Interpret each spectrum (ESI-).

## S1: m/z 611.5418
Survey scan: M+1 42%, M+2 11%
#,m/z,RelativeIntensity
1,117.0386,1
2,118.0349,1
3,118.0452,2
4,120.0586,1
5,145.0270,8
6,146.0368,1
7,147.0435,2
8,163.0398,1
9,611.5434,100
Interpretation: Ion formula C41H71O3-; adduct and structure open. A better scan would help confirm this. It comes off at 7.4 min. Collision energy 20.

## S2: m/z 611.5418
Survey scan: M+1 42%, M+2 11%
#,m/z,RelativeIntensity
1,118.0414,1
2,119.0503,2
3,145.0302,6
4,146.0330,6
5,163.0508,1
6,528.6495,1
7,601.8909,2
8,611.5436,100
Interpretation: Ion formula C41H71O3-; adduct and structure open. A better scan would help confirm this. It comes off at 7.4 min. Collision energy 20.

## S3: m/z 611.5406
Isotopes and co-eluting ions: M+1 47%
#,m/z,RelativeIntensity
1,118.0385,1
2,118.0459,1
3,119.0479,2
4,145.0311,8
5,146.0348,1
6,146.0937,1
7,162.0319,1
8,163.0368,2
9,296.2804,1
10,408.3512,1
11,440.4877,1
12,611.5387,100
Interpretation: Ion formula C41H71O3-; adduct and structure open. A better scan would help confirm this. It comes off at 7.4 min. Collision energy 20.

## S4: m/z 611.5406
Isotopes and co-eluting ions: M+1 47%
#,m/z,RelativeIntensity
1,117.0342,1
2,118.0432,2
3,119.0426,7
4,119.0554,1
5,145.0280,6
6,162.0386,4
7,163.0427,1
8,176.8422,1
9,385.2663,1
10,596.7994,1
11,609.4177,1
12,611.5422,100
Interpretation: Ion formula C41H71O3-; adduct and structure open. A better scan would help confirm this. It comes off at 7.4 min. Collision energy 20.

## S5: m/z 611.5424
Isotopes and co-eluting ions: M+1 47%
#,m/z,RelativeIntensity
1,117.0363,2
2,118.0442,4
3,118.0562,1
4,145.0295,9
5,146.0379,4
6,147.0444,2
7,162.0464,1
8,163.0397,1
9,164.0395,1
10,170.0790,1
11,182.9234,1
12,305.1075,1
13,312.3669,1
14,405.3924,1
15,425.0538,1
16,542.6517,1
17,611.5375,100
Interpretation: Tentatively Randilongin, CCCCCCCCCCCCCCCCCCCCCCCCCCCCCCCCOC(=O)C=Cc1ccc(O)cc1 or a related isomer (C41H72O3, [M-H]-). Likely class: Cinnamic acids and derivatives. A better scan would help confirm this. It comes off at 7.4 min. Collision energy 20.
Possible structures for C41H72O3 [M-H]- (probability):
Randilongin, CCCCCCCCCCCCCCCCCCCCCCCCCCCCCCCCOC(=O)C=Cc1ccc(O)cc1 55%
other 45%

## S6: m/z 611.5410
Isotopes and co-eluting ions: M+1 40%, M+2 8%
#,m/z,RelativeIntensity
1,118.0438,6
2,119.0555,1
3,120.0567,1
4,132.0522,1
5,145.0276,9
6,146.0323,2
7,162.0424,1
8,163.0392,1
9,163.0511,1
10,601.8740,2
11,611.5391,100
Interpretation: Ion formula C41H71O3-; adduct and structure open. A better scan would help confirm this. It comes off at 7.4 min. Collision energy 20.

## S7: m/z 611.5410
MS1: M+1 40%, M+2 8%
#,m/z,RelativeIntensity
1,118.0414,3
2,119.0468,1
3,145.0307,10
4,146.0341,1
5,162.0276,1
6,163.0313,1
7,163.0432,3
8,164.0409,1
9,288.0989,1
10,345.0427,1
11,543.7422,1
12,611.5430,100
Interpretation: Ion formula C41H71O3-; adduct and structure open. A better scan would help confirm this. It comes off at 7.4 min. Collision energy 20.

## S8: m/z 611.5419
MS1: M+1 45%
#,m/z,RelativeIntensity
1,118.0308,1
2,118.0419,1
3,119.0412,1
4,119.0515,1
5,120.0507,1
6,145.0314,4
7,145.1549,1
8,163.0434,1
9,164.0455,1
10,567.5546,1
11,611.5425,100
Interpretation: Best ion formula, uncertain: C41H71O3-. It comes off at 7.4 min. Collision energy 20.

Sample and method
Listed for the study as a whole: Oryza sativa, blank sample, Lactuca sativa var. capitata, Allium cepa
MS platform: Waters Xevo G2 Q-Tof
This injection: organism: Lindera praecox; tissue: fruit
Project: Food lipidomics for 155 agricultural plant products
